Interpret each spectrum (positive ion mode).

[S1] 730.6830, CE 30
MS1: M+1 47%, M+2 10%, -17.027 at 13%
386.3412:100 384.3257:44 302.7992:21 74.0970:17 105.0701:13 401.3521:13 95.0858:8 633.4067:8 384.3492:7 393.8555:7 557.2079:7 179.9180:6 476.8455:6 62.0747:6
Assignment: No annotation. RT = 1354 s

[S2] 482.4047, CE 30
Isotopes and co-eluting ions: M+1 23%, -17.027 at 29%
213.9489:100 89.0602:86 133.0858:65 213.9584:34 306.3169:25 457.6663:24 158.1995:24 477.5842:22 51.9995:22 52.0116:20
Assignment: Not annotated. RT = 1354 s

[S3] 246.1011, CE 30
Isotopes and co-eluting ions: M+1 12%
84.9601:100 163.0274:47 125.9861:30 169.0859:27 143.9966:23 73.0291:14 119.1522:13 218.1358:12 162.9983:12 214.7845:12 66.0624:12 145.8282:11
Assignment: Likely calcium adduct ion: CaC9H20NO4+. RT = 1354 s

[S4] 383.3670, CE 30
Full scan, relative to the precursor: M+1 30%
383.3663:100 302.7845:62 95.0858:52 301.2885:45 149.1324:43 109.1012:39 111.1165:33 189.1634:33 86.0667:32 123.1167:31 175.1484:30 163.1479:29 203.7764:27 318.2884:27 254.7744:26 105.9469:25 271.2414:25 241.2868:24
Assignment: Ion formula probably C28H47+. May be an in-source fragment. RT = 1355 s

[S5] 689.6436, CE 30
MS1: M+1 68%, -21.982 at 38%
95.0858:100[C7H11+] 109.1012:99[C8H13+] 81.0702:95[C6H9+] 97.1015:80[C7H13+] 57.0705:67[C4H9+] 67.0548:64[C5H7+] 302.8003:61 69.0704:59[C5H9+] 83.0859:52[C6H11+] 71.0861:48[C5H11+] 85.1016:37[C6H13+] 121.1013:37[C9H13+] 422.2920:33 190.9457:33 137.1247:32 455.3047:32 292.9503:31 689.6390:31[C45H85O4+ precursor]
Assignment: Ion formula probably C45H85O4+. RT = 1355 s

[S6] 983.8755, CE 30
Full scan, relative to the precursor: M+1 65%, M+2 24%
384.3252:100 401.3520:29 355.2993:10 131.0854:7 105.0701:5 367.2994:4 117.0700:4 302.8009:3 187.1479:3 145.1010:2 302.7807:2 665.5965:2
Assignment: Unassigned. RT = 1355 s

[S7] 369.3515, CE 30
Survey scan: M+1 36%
369.3507:100[C27H45+ precursor] 147.1167:42[C11H15+] 161.1323:42[C12H17+] 213.1886:37 175.1480:27[C13H19+] 81.0704:23[C6H9+] 95.0859:22[C7H11+] 215.1792:21[C16H23+] 135.1167:20[C10H15+] 109.1013:20[C8H13+] 213.1758:14 189.1637:14[C14H21+] 133.1013:13[C10H13+] 149.1326:13[C11H17+] 203.1788:13 257.2262:11[C19H29+] 57.0706:10[C4H9+] 243.2111:10[C18H27+]
Assignment: Composition C27H45+; not identified further. RT = 1355 s.
Ranked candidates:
Cholesterol, CC(C)CCCC(C)C1CCC2C3CC=C4CC(O)CCC4(C)C3CCC12C as [M+H-H2O]+ 27%
5-beta-cholestan-3-beta,6-beta-diol, CC(C)CCCC(C)C1CCC2C3CC(O)C4CC(O)CCC4(C)C3CCC12C as [M+H-2H2O]+ 11%
5beta-cholestane-3alpha,7alpha-diol, CC(C)CCCC(C)C1CCC2C3C(O)CC4CC(O)CCC4(C)C3CCC12C as [M+H-2H2O]+ 7%
CC(C)CCCC(C)C1CCC2C3C(O)CC4=CCCCC4(C)C3CCC12C as [M+H-H2O]+ 7%
CC(C)CCCC(C)C1CCC2C3CC(O)C45CC4CCC5(C)C3CCC12C as [M+H-H2O]+ 6%
other 42%

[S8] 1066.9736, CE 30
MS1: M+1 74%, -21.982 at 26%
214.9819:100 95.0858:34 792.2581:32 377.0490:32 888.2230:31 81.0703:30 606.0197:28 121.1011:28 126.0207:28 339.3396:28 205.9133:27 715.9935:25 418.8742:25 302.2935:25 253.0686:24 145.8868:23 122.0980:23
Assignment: Unknown. RT = 1356 s

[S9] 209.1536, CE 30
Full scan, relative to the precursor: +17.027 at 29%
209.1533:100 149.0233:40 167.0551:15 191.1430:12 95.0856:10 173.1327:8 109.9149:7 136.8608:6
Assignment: Neutral losses: H2O to 191.1430, 2 H2O to 173.1327. RT = 1356 s

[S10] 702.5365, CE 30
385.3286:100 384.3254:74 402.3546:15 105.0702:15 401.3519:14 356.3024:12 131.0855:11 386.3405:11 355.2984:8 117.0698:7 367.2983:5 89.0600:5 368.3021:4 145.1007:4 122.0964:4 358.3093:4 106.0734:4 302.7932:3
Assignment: Not annotated. The spectrum may be mixed. RT = 1358 s

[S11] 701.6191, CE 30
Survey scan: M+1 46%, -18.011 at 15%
384.3252:100 401.3518:21 355.2987:14 105.0701:7[C8H9+] 131.0854:7[C10H11+] 367.2984:6 117.0699:5[C9H9+] 122.0963:3 145.1009:2 187.1478:2 173.1323:2
Assignment: Ion formula probably C44H81N2O4+. RT = 1358 s.
Ranked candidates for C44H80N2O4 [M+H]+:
CCCCCCC(O)CCCCCCCCCCC(=O)NCc1cccc(CNC(=O)CCCCCCCCCCC(O)CCCCCC)c1 51%
other 49%

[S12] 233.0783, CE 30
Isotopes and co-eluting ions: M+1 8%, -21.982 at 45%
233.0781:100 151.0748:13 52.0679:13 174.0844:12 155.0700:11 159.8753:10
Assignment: Composition C11H14NaO4+; not identified further. This ion alone may not settle the call. RT = 1358 s

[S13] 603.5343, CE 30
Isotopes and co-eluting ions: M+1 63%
302.7942:100 83.0859:56[C6H11+] 69.0704:41[C5H9+] 95.0857:39[C7H11+] 81.0702:39[C6H9+] 121.1010:37[C9H13+] 109.1012:31[C8H13+] 135.1166:21[C10H15+] 57.0705:21[C4H9+] 519.3126:20 122.9930:19 383.3889:19[C25H51O2+] 148.9564:18 111.1171:18[C8H15+] 182.1660:17
Assignment: Ion formula probably C39H71O4+. RT = 1358 s

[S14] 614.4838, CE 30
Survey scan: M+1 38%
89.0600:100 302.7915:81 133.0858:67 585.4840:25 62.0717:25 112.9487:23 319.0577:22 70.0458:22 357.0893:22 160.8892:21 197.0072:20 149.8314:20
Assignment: Not annotated. RT = 1359 s

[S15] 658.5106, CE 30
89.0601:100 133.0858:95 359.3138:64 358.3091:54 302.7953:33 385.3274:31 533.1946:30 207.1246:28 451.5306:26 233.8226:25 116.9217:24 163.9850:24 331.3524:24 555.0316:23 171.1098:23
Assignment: No annotation. The spectrum may be mixed. RT = 1359 s

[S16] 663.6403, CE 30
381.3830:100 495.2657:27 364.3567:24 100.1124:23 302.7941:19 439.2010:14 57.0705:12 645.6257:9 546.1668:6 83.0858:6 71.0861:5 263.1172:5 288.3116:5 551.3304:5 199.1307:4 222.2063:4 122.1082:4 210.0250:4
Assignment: Ion formula probably C42H83N2O3+. This ion alone may not settle the call. The spectrum may be mixed. RT = 1359 s

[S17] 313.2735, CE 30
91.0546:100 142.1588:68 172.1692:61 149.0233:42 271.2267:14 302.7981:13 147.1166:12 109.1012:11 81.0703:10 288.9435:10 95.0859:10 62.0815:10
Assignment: No confident match or formula. The spectrum may be mixed. RT = 1359 s

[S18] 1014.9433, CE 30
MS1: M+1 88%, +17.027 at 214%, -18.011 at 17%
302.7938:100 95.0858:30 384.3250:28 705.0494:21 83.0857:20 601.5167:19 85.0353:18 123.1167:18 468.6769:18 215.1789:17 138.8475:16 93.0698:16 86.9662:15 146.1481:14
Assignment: Composition C65H124NO6+; not identified further. This scan alone may not settle the call. Some main peaks are unassigned, so the spectrum may be mixed. RT = 1360 s

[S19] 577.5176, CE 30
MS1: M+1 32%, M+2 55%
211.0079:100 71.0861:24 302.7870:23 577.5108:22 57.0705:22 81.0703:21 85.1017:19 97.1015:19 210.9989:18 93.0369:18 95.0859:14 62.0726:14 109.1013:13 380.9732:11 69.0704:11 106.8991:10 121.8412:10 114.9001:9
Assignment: Ion formula probably C37H69O4+. This spectrum alone may not be enough to confirm it. RT = 1360 s

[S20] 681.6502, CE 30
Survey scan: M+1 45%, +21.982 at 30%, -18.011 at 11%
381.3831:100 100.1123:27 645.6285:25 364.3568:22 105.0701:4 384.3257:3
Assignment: Composition C42H85N2O4+; not identified further. RT = 1360 s

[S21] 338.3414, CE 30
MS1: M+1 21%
302.7866:100 83.0859:79[C6H11+] 338.3412:65[C22H44NO+ precursor] 97.1015:64[C7H13+] 69.0703:52[C5H9+] 135.1168:42[C10H15+] 57.0705:39[C4H9+] 111.1169:39[C8H15+] 321.3144:35 303.3050:34[C22H39+ loss of H2O + NH3] 128.1071:32[C7H14NO+] 114.0915:25[C6H12NO+] 97.9167:25 222.7885:24 109.1014:24[C8H13+] 262.9725:23
Assignment: Composition C22H44NO+; not identified further. RT = 1360 s

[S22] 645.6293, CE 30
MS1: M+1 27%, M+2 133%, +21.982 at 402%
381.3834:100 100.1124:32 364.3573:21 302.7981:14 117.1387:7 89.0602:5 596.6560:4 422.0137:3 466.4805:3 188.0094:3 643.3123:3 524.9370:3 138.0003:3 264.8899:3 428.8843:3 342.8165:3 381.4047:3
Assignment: Composition C42H81N2O2+; not identified further. RT = 1360 s

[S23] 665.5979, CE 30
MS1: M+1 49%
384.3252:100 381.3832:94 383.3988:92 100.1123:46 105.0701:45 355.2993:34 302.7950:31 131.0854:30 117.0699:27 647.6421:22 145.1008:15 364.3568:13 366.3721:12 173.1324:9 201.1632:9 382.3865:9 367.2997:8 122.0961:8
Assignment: Not annotated. RT = 1361 s

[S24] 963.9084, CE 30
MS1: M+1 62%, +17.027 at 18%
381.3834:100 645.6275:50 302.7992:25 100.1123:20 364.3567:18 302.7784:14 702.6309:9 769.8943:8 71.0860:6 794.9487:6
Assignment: No annotation. RT = 1361 s

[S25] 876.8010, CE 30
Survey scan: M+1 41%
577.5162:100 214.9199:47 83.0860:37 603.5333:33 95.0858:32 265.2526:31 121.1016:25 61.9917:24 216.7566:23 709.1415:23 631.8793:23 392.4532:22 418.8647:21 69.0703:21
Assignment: Composition C55H106NO6+; not identified further. RT = 1361 s

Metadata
MS platform: Thermo Q Exactive HF-X Orbitrap
Study design: Hep3B liver cells expressing wild type or I148M mutant PNPLA3 were grown with or without oleic acid to study effects on the cellular lipidome. The design crosses genotype with oleic acid supplementation, with three biological replicates and technical injections each.
Sample: method: data-dependent MS2, positive mode; run type: pooled QC; material: Hep3B Cells; chromatography: Reversed phase; Thermo Accucore C30 (150 x 2.1mm,2.6um)
Study: Hep3B PNPLA3 wild type and PNPLA3(I148M) lipidomics
Repository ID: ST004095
